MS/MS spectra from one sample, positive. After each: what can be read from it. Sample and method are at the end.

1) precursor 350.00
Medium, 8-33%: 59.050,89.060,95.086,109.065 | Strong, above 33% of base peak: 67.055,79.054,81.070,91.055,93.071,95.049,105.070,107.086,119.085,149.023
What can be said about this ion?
Fragments with one fitting formula: 119.085 C9H11+, 109.065 C7H9O+, 107.086 C8H11+, 95.049 C6H7O+, 91.055 C7H7+, 89.060 C4H9O2+, 81.070 C6H9+, 79.054 C6H7+. Often a marker: 91.055 (benzyl or tropylium), 89.060 (polyethylene glycol unit); isomers are possible. RT 8.2 min.

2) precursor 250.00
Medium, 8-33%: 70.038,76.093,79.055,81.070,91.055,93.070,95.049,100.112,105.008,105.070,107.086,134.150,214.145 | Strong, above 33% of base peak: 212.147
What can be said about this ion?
Fragments with one fitting formula: 95.049 C6H7O+. RT 8.2 min.

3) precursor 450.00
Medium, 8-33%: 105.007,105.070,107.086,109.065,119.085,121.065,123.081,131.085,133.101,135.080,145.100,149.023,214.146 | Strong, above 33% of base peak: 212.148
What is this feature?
Fragments with one fitting formula: 119.085 C9H11+, 109.065 C7H9O+, 107.086 C8H11+. RT 8.2 min.

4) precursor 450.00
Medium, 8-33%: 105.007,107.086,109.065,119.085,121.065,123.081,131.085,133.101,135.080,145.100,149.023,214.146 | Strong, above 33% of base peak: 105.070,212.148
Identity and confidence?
Fragments with one fitting formula: 119.085 C9H11+, 109.065 C7H9O+, 107.086 C8H11+. RT 8.2 min.

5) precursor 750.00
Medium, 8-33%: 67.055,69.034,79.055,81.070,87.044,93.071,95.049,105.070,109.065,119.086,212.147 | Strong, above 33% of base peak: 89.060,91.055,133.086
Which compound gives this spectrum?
Fragments with one fitting formula: 109.065 C7H9O+, 105.070 C8H9+, 95.049 C6H7O+, 91.055 C7H7+, 89.060 C4H9O2+, 87.044 C4H7O2+, 81.070 C6H9+. Often a marker: 91.055 (benzyl or tropylium), 89.060 (polyethylene glycol unit); isomers are possible. RT 8.2 min.

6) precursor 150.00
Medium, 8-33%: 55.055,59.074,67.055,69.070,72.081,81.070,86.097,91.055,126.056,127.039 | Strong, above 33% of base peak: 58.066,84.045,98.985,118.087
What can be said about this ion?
Unknown. RT 8.2 min.

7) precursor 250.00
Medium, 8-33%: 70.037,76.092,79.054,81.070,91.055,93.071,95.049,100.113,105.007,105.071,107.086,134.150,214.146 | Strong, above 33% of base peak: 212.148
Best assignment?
Fragments with one fitting formula: 95.049 C6H7O+. RT 8.2 min.

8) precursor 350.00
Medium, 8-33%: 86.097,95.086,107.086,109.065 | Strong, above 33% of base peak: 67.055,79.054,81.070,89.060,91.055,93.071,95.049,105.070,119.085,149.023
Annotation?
Fragments with one fitting formula: 119.085 C9H11+, 109.065 C7H9O+, 107.086 C8H11+, 95.049 C6H7O+, 89.060 C4H9O2+, 81.070 C6H9+, 79.054 C6H7+. Often a marker: 89.060 (polyethylene glycol unit); isomers are possible. RT 8.2 min.

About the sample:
Source given for the study: Water
Material: river water passive sampler extract
Method: in-house method, reversed-phase LC-HRMS
